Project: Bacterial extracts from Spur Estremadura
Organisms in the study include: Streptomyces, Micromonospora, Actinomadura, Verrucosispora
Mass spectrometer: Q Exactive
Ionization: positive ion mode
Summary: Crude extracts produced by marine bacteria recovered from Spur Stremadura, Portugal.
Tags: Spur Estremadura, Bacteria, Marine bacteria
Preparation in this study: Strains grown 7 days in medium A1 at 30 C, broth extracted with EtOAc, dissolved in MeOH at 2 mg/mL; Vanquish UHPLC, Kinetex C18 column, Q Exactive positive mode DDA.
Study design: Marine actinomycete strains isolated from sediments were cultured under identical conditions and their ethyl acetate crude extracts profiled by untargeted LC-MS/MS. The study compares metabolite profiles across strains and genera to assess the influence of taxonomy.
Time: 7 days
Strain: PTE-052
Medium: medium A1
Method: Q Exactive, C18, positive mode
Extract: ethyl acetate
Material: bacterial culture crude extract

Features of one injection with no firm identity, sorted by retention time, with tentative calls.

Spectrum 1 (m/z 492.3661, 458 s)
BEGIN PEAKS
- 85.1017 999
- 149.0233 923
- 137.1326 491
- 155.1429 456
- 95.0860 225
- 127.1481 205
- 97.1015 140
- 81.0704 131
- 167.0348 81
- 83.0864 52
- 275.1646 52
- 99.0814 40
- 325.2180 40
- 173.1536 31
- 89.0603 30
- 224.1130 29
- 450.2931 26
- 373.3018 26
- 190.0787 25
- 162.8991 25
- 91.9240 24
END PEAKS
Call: By mass alone: 137.1326 C10H17+, 127.1481 C9H19+, 97.1015 C7H13+, 95.0860 C7H11+, 85.1017 C6H13+, 83.0864 C6H11+, 81.0704 C6H9+. No confident formula. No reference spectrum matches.

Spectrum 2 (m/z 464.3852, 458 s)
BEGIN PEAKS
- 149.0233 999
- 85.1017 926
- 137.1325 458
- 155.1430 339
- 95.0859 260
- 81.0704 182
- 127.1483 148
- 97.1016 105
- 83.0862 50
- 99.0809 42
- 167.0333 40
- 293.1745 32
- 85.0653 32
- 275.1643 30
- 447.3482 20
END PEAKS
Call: By mass alone: 137.1325 C10H17+, 127.1483 C9H19+, 97.1016 C7H13+, 95.0859 C7H11+, 85.1017 C6H13+, 83.0862 C6H11+, 81.0704 C6H9+. No confident formula. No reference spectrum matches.

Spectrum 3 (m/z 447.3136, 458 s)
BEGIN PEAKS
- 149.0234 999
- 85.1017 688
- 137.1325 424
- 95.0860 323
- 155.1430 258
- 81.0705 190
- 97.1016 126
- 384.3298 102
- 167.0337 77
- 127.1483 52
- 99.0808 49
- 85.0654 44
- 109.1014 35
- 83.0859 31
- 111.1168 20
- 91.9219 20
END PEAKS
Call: By mass alone: 137.1325 C10H17+, 127.1483 C9H19+, 97.1016 C7H13+, 95.0860 C7H11+, 85.1017 C6H13+, 81.0705 C6H9+. Ranked ion formulas (unconfirmed): C24H47O5S+ (score 0.44, explains 89%). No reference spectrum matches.

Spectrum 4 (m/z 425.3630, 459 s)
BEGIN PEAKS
- 155.0703 999 <C8H11O3+>
- 81.0705 463 <C6H9+>
- 85.1018 274 <C6H13+ (piece *CCCC(C)C)>
- 109.0651 253 <C7H9O+>
- 127.0755 240 <C7H11O2+>
- 173.0812 49 <C8H13O4+>
- 80.9485 32
- 127.1481 22
END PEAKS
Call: [M+H]+ of C26H48O4, probably DINCH, CC(C)CCCCCCOC(=O)C1CCCCC1C(=O)OCCCCCCC(C)C.
Structure candidates for C26H48O4 [M+H]+, most likely first: DINCH, CC(C)CCCCCCOC(=O)C1CCCCC1C(=O)OCCCCCCC(C)C 82%; dinonyl cyclohexane-1,2-dicarboxylate, CCCCCCCCCOC(=O)C1CCCCC1C(=O)OCCCCCCCCC 4%; something else 14%

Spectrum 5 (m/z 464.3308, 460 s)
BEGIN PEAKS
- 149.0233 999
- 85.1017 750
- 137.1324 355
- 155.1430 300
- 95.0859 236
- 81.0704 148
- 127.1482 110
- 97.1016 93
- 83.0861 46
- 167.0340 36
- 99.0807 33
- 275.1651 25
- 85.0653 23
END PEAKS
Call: By mass alone: 137.1324 C10H17+, 127.1482 C9H19+, 97.1016 C7H13+, 95.0859 C7H11+, 85.1017 C6H13+, 81.0704 C6H9+. No confident formula. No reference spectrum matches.

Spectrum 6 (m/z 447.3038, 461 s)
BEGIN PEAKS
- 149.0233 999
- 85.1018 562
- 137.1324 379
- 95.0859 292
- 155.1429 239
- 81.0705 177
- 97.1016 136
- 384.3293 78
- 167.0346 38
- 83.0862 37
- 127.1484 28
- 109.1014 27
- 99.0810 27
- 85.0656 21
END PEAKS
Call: By mass alone: 137.1324 C10H17+, 97.1016 C7H13+, 95.0859 C7H11+, 85.1018 C6H13+, 81.0705 C6H9+. No confident formula. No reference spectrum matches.

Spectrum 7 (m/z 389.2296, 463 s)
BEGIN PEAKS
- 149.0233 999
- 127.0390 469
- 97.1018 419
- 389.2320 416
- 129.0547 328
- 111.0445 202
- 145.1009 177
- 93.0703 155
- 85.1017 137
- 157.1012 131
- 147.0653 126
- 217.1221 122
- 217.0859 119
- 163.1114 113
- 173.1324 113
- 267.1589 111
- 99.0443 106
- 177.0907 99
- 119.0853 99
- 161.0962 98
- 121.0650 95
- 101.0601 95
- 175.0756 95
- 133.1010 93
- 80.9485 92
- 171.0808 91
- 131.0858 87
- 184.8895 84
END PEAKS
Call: Reads as metal adduct ion.

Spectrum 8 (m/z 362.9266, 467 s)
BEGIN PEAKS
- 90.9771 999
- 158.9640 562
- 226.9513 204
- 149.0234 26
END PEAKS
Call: Likely salt cluster ion: C5H5O10Na6+.

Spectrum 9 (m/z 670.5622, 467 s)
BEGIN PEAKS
- 337.2734 999 <C21H37O3+>
- 599.5039 982 <C39H67O4+>
- 617.5126 797 <C39H69O5+>
- 95.0860 581 <C7H11+>
- 81.0704 528 <C6H9+>
- 545.4015 460
- 109.1014 277 <C8H13+>
- 93.0703 242 <C7H9+>
- 83.0861 206 <C6H11+>
- 135.1165 195 <C10H15+>
- 121.1013 193 <C9H13+>
- 123.1171 188 <C9H15+>
- 107.0858 179 <C8H11+>
- 263.2362 163 <C18H31O+>
- 161.1323 147 <C12H17+>
- 133.1017 130 <C10H13+>
- 119.0856 130 <C9H11+>
- 261.2206 125 <C18H29O+>
- 163.1478 115 <C12H19+>
- 339.2888 113 <C21H39O3+>
- 97.1014 105 <C7H13+>
- 137.1323 103 <C10H17+>
- 149.1322 98 <C11H17+>
- 147.1169 94 <C11H15+>
- 590.4335 89
- 175.1481 87 <C13H19+>
- 335.2574 85 <C21H35O3+>
- 245.2270 70 <C18H29+>
END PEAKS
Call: C39H76NO7+; most likely C39H72O7 as [M+NH4]+. No structure assigned.

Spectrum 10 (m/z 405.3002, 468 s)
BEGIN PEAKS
- 149.0234 999 <C8H5O3+>
- 85.1017 361 <C6H13+>
- 200.9529 62
- 80.9487 61
- 167.0348 49 <C8H7O4+>
- 328.0146 42
- 150.0270 29
- 113.1330 27
- 91.9233 22
- 82.9458 22
- 90.9778 22
- 280.9115 20
END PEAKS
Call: [M+H]+ of C25H40O4; a weak lead is 2-O-(6-methylheptyl) 1-O-nonyl benzene-1,2-dicarboxylate, CCCCCCCCCOC(=O)c1ccccc1C(=O)OCCCCCC(C)C or something close to it. Likely class: Benzene and substituted derivatives.

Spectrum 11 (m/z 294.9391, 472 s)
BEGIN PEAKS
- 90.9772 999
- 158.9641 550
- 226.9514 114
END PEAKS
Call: Reads as inorganic or metal-containing ion.

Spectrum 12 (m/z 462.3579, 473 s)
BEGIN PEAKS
- 149.0233 999 <C8H5O3+>
- 83.0861 242 <C6H11+>
- 167.0337 152 <C8H7O4+>
- 90.9772 144
- 293.1752 129 <C17H25O4+>
- 85.1016 127 <C6H13+>
- 125.1326 114 <C9H17+>
- 200.9520 114
- 158.9641 91
- 226.9519 34
- 80.9485 30
- 127.1479 30
- 258.9130 20
END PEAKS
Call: C28H48NO4+; most likely C28H44O4 as [M+NH4]+. No structure assigned.

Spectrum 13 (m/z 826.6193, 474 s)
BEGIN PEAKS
- 149.0233 999 <C8H5O3+>
- 85.1017 433 <C6H13+>
- 405.2995 133 <C25H41O4+>
- 113.1328 126 <C8H17+>
- 127.1482 88 <C9H19+>
- 279.1593 85 <C16H23O4+>
- 261.1486 68 <C16H21O3+>
- 167.0337 56 <C8H7O4+>
- 275.1641 48 <C17H23O3+>
- 293.1739 27
END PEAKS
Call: C50H84NO8+; most likely C25H40O4 as [2M+NH4]+. No structure assigned. Another ion of the same compound would help confirm this.

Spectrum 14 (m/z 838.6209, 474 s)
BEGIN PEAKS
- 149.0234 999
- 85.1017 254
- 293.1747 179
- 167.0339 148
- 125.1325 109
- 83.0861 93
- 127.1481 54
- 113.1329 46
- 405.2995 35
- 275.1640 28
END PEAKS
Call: By mass alone: 127.1481 C9H19+, 125.1325 C9H17+, 85.1017 C6H13+, 83.0861 C6H11+. No confident formula. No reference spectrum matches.

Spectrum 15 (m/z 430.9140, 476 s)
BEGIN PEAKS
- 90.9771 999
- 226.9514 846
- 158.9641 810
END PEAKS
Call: Likely salt cluster ion: C6H6O12Na7+.

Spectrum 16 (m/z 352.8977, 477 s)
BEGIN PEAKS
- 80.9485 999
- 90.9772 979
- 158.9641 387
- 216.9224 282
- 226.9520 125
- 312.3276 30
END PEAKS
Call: Reads as inorganic or metal-containing ion.

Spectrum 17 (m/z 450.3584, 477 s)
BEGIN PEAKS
- 149.0233 999 <C8H5O3+>
- 85.1017 278 <C6H13+>
- 141.1273 137 <C9H17O+>
- 167.0340 63 <C8H7O4+>
- 113.1330 48 <C8H17+>
- 127.1482 47 <C9H19+>
- 279.1589 35
- 368.1923 25
END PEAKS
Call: Ion formula probably C27H48NO4+. A better scan would help confirm this.

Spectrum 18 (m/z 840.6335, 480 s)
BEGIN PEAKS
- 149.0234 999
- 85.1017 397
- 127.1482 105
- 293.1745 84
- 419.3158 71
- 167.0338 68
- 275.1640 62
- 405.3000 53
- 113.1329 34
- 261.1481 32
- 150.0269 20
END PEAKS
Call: By mass alone: 127.1482 C9H19+, 85.1017 C6H13+. No confident formula. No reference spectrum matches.

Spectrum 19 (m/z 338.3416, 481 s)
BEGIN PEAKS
- 338.3416 999 <C22H44NO+ precursor>
- 83.0861 494 <C6H11+>
- 97.1016 491 <C7H13+>
- 321.3151 434 <C22H41O+>
- 95.0860 348 <C7H11+>
- 81.0704 334 <C6H9+>
- 303.3044 328 <C22H39+>
- 135.1167 264 <C10H15+>
- 149.1327 255 <C11H17+>
- 111.1172 249 <C8H15+>
- 109.1014 243 <C8H13+>
- 121.1011 230 <C9H13+>
- 100.0761 174 <C5H10NO+>
- 114.0917 164 <C6H12NO+>
- 85.1016 152 <C6H13+>
- 107.0858 152 <C8H11+>
- 93.0702 139 <C7H9+>
- 111.0808 133 <C7H11O+>
- 97.0653 126 <C6H9O+>
- 125.0963 115 <C8H13O+>
- 123.1170 112 <C9H15+>
- 163.1480 99 <C12H19+>
- 125.1328 85 <C9H17+>
- 139.1118 80 <C9H15O+>
- 142.1226 78 <C8H16NO+>
- 128.1070 73 <C7H14NO+>
- 177.1636 72 <C13H21+>
- 153.1275 69 <C10H17O+>
END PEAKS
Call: C22H44NO+; most likely C22H43NO as [M+H]+. No structure assigned.
